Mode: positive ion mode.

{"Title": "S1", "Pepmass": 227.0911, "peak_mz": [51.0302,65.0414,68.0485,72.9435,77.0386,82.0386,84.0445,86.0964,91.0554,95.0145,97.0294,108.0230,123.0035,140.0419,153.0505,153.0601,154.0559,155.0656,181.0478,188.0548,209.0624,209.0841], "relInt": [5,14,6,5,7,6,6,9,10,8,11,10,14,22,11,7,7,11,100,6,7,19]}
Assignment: C11H15O5+; most likely C11H14O5 as [M+H]+. No structure assigned. tR 354 s.

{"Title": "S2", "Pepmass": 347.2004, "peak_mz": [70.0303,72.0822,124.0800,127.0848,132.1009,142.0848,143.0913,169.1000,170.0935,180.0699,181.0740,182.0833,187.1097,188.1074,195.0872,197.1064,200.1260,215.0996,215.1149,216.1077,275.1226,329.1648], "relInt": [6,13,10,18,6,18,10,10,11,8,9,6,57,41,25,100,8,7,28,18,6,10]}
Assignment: C15H28N3O6+; most likely C15H27N3O6 as [M+H]+. No structure assigned. Class: Polypeptides. What was isolated is the M+1 isotope of that ion. Confidence 0.87. tR 355 s.

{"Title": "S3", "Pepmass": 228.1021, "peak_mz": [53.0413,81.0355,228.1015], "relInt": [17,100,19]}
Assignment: Ion formula probably C14H14NO2+. This ion alone may not settle the call. Much of the strong signal is not assigned to this ion. tR 358 s.

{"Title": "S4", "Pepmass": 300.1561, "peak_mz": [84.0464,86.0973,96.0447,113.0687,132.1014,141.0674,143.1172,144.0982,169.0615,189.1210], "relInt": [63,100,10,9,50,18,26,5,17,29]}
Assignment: C13H22N3O5+; most likely C13H21N3O5 as [M+H]+. No structure assigned. Class: Carboxylic acids and derivatives. Confidence 0.87. tR 358 s.
Chance of each structure for C13H21N3O5 [M+H]+: CC(C)CC(NC(=O)CNC(=O)C1CCC(=O)N1)C(=O)O (in silico) 0.15; other 0.85
Fragment ions: 86.0973 C5H12N+; 96.0447 C5H6NO+; 132.1014 C6H14NO2+; 143.1172 C7H15N2O+; 169.0615 C7H9N2O3+

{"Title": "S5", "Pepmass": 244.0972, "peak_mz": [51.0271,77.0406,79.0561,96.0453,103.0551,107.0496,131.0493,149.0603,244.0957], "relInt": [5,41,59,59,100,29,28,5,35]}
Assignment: C14H14NO3+; most likely C14H13NO3 as [M+H]+. No structure assigned. Confidence 0.87. tR 360 s.
Fragment ions: 96.0453 C5H6NO+; 103.0551 C8H7+; 107.0496 C7H7O+; 131.0493 C9H7O+; 149.0603 C9H9O2+; 244.0957 C14H14NO3+ precursor

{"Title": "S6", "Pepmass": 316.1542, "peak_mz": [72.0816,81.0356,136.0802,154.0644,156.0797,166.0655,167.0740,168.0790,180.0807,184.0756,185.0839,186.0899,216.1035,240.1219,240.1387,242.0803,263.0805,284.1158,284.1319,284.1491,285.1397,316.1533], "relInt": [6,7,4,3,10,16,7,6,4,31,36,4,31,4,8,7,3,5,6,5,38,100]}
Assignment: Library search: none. No confident formula. Low-mass fragments fit 72.0816 C4H10N+. tR 360 s.

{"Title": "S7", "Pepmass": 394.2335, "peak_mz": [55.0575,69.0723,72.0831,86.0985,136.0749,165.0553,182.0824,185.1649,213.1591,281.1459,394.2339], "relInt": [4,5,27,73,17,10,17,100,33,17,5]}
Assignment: [M+H]+ of C20H31N3O5; a weak lead is Leu-Val-Tyr, CC(C)CC(N)C(=O)NC(C(=O)NC(Cc1ccc(O)cc1)C(=O)O)C(C)C or something close to it. Class: Polypeptides. Confidence 0.52. tR 360 s.
Chance of each structure for C20H31N3O5 [M+H]+: Leu-Val-Tyr, CC(C)CC(N)C(=O)NC(C(=O)NC(Cc1ccc(O)cc1)C(=O)O)C(C)C 0.41; Ile-Val-Tyr, CCC(C)C(N)C(=O)NC(C(=O)NC(Cc1ccc(O)cc1)C(=O)O)C(C)C 0.12; other 0.47
Fragment ions: 136.0749 C8H10NO+; 165.0553 C9H9O3+; 182.0824 C9H12NO3+; 185.1649 C10H21N2O+; 213.1591 C11H21N2O2+; 394.2339 C20H32N3O5+ precursor

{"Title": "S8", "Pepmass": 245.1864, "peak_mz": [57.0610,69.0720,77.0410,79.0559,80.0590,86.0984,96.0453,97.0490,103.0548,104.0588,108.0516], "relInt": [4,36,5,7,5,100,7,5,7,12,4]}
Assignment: Composition C12H25N2O3+; not identified further. This scan alone may not settle the call. Much of the strong signal is not assigned to this ion. tR 361 s.

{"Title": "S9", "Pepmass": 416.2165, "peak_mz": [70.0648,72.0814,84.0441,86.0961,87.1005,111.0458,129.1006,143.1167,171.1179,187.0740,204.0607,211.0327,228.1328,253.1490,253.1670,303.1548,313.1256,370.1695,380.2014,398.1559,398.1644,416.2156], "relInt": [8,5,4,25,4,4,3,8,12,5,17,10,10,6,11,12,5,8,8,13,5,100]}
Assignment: [M+Na]+ of C20H31N3O5; a weak lead is Leu-Val-Tyr, CC(C)CC(N)C(=O)NC(C(=O)NC(Cc1ccc(O)cc1)C(=O)O)C(C)C or something close to it. Class: Polypeptides. This ion alone may not settle the call. Confidence 0.52. tR 361 s.
Fragment ions: 70.0648 C4H8N+; 72.0814 C4H10N+; 84.0441 C4H6NO+; 86.0961 C5H12N+; 143.1167 C7H15N2O+; 171.1179 C13H15+; 211.0327 C6H8N2NaO5+; 253.1670 C15H22N2Na+; 416.2156 C20H31N3NaO5+ precursor

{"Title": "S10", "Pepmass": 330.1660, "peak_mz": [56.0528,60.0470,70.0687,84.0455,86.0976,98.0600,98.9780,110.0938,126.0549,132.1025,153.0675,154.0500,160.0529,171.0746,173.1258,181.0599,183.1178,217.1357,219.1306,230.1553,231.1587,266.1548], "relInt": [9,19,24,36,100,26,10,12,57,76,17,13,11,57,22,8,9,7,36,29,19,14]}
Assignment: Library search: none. No confident formula. Low-mass fragments fit 86.0976 C5H12N+, 84.0455 C4H6NO+. tR 362 s.

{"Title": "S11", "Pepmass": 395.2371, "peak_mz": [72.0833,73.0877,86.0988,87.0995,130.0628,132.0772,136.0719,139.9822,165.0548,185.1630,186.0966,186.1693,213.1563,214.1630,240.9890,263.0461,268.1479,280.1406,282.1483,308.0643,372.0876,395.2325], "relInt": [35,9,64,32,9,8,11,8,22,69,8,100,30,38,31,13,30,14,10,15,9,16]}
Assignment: Composition C20H32N3O5+; not identified further. What was isolated is the M+1 isotope of that ion. tR 362 s.

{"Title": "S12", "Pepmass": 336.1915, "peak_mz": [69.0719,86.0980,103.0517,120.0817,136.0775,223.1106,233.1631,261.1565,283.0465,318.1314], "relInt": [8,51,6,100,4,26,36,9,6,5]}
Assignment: [M+H]+ of C17H25N3O4; a weak lead is Ile-Phe-Gly, CCC(C)C(N)C(=O)NC(Cc1ccccc1)C(=O)NCC(=O)O or something close to it. Class: Polypeptides. This scan alone may not settle the call. Confidence 0.69. tR 364 s.
Chance of each structure for C17H25N3O4 [M+H]+: Ile-Phe-Gly, CCC(C)C(N)C(=O)NC(Cc1ccccc1)C(=O)NCC(=O)O 0.69; other 0.31
Fragment ions: 120.0817 C8H10N+

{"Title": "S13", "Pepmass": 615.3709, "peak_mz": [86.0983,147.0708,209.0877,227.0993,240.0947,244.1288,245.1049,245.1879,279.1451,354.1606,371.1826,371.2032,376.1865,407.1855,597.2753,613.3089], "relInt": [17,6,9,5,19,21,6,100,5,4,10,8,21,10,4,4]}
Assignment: C28H51N6O9+; most likely C28H50N6O9 as [M+H]+. No structure assigned. Class: Carboxylic acids and derivatives. Confidence 0.83. tR 364 s.
Chance of each structure for C28H50N6O9 [M+H]+: CC(C)CC(N)C(=O)NC(CCC(=O)O)C(=O)NC(CCC(N)=O)C(=O)NC(CC(C)C)C(=O)NC(CC(C)C)C(=O)O 0.16; other 0.84
Fragment ions: 209.0877 C5H13N4O5+; 227.0993 C5H15N4O6+; 240.0947 C5H14N5O6+; 244.1288 C10H18N3O4+; 245.1879 C12H25N2O3+; 354.1606 C11H24N5O8+; 371.1826 C17H27N2O7+; 407.1855 C14H27N6O8+

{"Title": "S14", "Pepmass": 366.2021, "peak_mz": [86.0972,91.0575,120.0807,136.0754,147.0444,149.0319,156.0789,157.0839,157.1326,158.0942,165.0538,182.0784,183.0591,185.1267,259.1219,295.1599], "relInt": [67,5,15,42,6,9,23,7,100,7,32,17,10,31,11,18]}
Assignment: [M+H]+ of C18H27N3O5; a weak lead is Ala-Ile-Tyr, CCC(C)C(NC(=O)C(C)N)C(=O)NC(Cc1ccc(O)cc1)C(=O)O or something close to it. Class: Polypeptides. Confidence 0.52. tR 367 s.
Chance of each structure for C18H27N3O5 [M+H]+: Ile-Ala-Tyr, CCC(C)C(N)C(=O)NC(C)C(=O)NC(Cc1ccc(O)cc1)C(=O)O 0.17; Ala-Ile-Tyr, CCC(C)C(NC(=O)C(C)N)C(=O)NC(Cc1ccc(O)cc1)C(=O)O 0.10; Leu-Ala-Tyr, CC(C)CC(N)C(=O)NC(C)C(=O)NC(Cc1ccc(O)cc1)C(=O)O 0.06; other 0.67
Fragment ions: 86.0972 C5H12N+; 120.0807 C8H10N+; 136.0754 C8H10NO+; 147.0444 C9H7O2+; 157.1326 C8H17N2O+; 165.0538 C9H9O3+; 182.0784 C4H12N3O5+; 259.1219 C15H17NO3+•

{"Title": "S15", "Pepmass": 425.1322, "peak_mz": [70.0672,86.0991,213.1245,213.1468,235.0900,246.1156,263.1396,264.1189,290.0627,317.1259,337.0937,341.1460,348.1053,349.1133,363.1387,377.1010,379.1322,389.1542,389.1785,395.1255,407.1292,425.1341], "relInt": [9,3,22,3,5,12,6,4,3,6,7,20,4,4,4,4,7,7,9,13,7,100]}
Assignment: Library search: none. No confident formula. Mass differences fit HCl to 389.1542. tR 367 s.

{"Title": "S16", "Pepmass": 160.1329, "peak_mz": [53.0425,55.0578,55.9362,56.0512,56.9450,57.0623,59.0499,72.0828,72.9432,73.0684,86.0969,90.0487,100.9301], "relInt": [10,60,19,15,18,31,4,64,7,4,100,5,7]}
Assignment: Ion formula probably C8H18NO2+. This spectrum alone may not be enough to confirm it. Much of the strong signal is not assigned to this ion. tR 369 s.

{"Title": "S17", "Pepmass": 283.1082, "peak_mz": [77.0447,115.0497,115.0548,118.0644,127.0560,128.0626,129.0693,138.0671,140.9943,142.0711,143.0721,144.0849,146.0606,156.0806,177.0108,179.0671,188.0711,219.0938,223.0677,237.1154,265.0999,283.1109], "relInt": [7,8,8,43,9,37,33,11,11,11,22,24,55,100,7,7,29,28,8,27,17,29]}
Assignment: C16H15N2O3+; most likely C16H14N2O3 as [M+H]+. No structure assigned. Confidence 0.79. tR 369 s.
Fragment ions: 115.0497 C4H7N2O2+; 115.0548 C9H7+; 118.0644 C8H8N+; 128.0626 C10H8+•; 129.0693 C10H9+; 138.0671 C8H10O2+•; 143.0721 C10H9N+•; 146.0606 C9H8NO+; 156.0806 C11H10N+; 188.0711 C11H10NO2+; 283.1109 C16H15N2O3+ precursor

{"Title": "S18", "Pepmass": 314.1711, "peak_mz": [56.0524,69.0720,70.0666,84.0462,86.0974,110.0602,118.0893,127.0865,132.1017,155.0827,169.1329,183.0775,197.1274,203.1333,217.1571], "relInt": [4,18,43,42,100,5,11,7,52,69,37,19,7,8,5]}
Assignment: C14H24N3O5+; most likely C14H23N3O5 as [M+H]+. No structure assigned. Confidence 0.82. tR 369 s.
Chance of each structure for C14H23N3O5 [M+H]+: CCC(C)C(NC(=O)C(C)NC(=O)C1CCC(=O)N1)C(=O)O (in silico) 0.08; CC(C)CC(NC(=O)C(C)NC(=O)C1CCC(=O)N1)C(=O)O (in silico) 0.03; other 0.89
Fragment ions: 86.0974 C5H12N+; 110.0602 C6H8NO+; 127.0865 C6H11N2O+; 132.1017 C6H14NO2+; 155.0827 C7H11N2O2+; 169.1329 C9H17N2O+; 183.0775 C8H11N2O3+; 197.1274 C10H17N2O2+

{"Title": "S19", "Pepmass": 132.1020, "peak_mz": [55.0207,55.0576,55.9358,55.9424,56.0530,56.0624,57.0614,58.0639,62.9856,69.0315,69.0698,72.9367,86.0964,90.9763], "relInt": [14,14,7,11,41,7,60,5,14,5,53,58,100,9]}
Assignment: Composition C6H14NO2+; not identified further. May be an in-source fragment. Much of the strong signal is not assigned to this ion. tR 370 s.

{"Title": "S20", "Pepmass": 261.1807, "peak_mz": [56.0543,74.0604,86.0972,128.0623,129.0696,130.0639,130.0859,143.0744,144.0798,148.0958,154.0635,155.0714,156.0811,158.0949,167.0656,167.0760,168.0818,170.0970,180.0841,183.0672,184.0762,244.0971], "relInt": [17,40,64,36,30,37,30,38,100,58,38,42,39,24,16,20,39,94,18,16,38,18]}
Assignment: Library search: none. Tentative formulas, best first: C12H25N2O4+ 0.21. Low-mass fragments fit 148.0958 C6H14NO3+, 86.0972 C5H12N+, 74.0604 C3H8NO+. tR 370 s.

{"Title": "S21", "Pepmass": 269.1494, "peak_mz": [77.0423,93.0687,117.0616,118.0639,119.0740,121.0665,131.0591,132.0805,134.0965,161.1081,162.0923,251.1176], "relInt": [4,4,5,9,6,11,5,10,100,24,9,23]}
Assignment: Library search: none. Tentative formulas, best first: C13H21N2O4+ 0.37. Low-mass fragments fit 134.0965 C9H12N+, 132.0805 C9H10N+. tR 371 s.

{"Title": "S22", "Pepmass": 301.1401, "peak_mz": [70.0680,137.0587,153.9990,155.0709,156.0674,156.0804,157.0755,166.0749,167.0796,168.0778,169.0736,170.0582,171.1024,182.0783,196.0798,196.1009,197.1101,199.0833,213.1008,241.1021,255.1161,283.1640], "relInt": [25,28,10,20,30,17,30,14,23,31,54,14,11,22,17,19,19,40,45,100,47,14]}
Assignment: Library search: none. No confident formula. Low-mass fragments fit 156.0804 C11H10N+, 155.0709 C8H11O3+. tR 371 s.

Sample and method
Source given for the study: vinegar
Mass spectrometer: Agilent 5977B,  TripleTOF5600
Sample metadata: material: commercial vinegar
Data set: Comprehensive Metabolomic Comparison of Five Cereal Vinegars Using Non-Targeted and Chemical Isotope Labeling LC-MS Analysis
Tags: GC-MS, LC-MS
Repository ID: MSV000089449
